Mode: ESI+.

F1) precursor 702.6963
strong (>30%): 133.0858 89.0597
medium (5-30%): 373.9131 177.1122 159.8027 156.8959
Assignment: Small ions: 133.0858 C6H13O3+, 89.0597 C4H9O2+. Possible markers: 133.0858 (polyethylene glycol unit), 89.0597 (polyethylene glycol unit). Observed at 1289 s. CE 30.

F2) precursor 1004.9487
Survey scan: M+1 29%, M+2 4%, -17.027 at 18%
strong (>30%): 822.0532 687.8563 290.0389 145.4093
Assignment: Best ion formula, uncertain: C64H124NO6+. The selected precursor is its M+2 isotope peak. Observed at 1289 s. CE 30.

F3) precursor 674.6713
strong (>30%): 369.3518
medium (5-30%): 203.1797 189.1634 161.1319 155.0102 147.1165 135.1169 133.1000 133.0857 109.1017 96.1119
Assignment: Small ions: 161.1319 C12H17+, 147.1165 C11H15+, 135.1169 C10H15+, 133.0857 C6H13O3+. Observed at 1289 s. CE 30.

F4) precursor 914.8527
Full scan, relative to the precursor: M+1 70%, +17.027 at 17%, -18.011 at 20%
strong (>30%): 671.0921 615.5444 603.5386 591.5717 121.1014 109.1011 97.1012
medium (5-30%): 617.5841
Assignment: Fragment formulas: 591.5717 C39H75O3+, 109.1011 C8H13+, 97.1012 C7H13+. Best ion formula, uncertain: C59H112NO5+. Observed at 1289 s. CE 30.

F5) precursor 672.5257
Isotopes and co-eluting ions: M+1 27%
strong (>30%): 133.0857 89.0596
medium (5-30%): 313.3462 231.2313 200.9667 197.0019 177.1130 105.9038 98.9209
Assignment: Likely formula C34H70O11 ([M+NH4]+, ion C34H74NO11+). Likely class: Organooxygen compounds. Observed at 1289 s. CE 30.
Candidates for C34H70O11 [M+NH4]+, with the chance of each: CCCCCCCCCCCCCCOCCOCCOCCOCCOCCOCCOCCOCCOCCOCCO 35% | none of these 65%

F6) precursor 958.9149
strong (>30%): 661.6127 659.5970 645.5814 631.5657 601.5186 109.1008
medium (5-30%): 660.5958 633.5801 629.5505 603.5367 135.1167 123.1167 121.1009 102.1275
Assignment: Small ions: 135.1167 C10H15+, 123.1167 C9H15+, 121.1009 C9H13+, 109.1008 C8H13+, 102.1275 C6H16N+. The spectrum may be mixed. Observed at 1289 s. CE 30.

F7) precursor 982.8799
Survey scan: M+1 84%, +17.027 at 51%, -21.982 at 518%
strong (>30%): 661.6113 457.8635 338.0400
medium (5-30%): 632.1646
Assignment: Likely formula C63H112O6 ([M+NH4]+, ion C63H116NO6+). Likely class: Glycerolipids. Observed at 1289 s. CE 30.

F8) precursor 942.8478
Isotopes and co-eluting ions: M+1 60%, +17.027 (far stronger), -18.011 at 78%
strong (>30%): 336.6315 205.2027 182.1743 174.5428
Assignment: Best ion formula, uncertain: C60H112NO6+. This scan alone may not settle the call. Much of the strong signal is not assigned to this ion. Observed at 1289 s. CE 30.

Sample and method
Sample origin: Caenorhabditis elegans
Mass spectrometer: Thermo Orbitrap ID-X Tribrid
Study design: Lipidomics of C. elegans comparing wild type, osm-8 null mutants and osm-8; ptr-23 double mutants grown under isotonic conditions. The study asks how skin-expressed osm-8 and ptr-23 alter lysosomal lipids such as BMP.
Sample metadata: time: day 1 adult; medium: NGM plates with OP50, 51 mM NaCl; method: positive mode lipidomics, C18; genotype: osm-8(dr170) ptr-23(dr180) double mutant; material: whole worms (day 1 adults)
Title: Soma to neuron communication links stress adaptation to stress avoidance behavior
